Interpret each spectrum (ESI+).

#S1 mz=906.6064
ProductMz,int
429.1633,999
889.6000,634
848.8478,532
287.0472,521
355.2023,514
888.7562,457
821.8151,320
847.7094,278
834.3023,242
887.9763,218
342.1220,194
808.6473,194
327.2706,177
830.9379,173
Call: Tentative composition C47H89NO13P+. This scan alone may not settle the call. Eluted at 3087 s.

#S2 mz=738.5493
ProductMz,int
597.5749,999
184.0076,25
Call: Tentative composition C40H77NNaO9+. Another ion of the same compound would help confirm this. Eluted at 3075 s.

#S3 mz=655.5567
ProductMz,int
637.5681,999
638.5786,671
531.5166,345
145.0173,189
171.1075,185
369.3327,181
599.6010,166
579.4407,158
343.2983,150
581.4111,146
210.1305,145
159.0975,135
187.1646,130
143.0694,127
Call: Tentative composition C43H73O4+. The selected precursor is its M+2 isotope peak. Eluted at 3040 s.

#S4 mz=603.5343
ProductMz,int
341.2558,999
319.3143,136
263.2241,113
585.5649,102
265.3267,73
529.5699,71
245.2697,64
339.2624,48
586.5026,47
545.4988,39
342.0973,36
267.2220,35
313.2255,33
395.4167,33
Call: Composition C39H71O4+; not identified further. This scan alone may not settle the call. Some main peaks are unassigned, so the spectrum may be mixed. Eluted at 3081 s.

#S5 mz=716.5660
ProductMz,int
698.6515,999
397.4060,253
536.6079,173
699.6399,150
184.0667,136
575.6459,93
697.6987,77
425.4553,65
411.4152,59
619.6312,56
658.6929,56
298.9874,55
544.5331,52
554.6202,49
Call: Tentative composition C40H78NO9+. This scan alone may not settle the call. Some main peaks are unassigned, so the spectrum may be mixed. Eluted at 3069 s.

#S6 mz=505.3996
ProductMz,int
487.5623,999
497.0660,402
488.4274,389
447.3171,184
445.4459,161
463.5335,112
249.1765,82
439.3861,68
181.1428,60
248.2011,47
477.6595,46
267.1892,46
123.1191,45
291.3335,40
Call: Composition C30H53N2O4+; not identified further. This scan alone may not settle the call. Eluted at 3078 s.

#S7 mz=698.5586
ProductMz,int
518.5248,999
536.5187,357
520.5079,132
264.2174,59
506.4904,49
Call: Tentative composition C40H76NO8+. This scan alone may not settle the call. Eluted at 3066 s.

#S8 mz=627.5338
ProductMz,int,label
341.3051,999,C21H41O3+
627.5341,409,C41H71O4+ (precursor)
95.0853,259,C7H11+
119.0856,204,C9H11+
203.1796,192,C15H23+
133.1012,181,C10H13+
109.1010,167,C8H13+
91.0539,151,C7H7+
105.0697,141,C8H9+
93.0697,117,C7H9+
121.1012,115,C9H13+
97.1010,113,C7H13+
395.3154,107,C24H43O4+
147.1171,86,C11H15+
Call: Tentative composition C41H71O4+. Eluted at 3070 s.

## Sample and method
Sample origin: Homo sapiens
MS platform: LTQ Orbitrap Velos
Study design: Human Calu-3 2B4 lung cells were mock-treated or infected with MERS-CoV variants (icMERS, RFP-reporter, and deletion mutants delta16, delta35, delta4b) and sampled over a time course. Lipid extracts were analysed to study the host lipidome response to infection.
Method: lipidomics, positive mode
Material: Calu-3 2B4 cells
Treatment: icMERS-CoV infection
Time: 12 hours
Title: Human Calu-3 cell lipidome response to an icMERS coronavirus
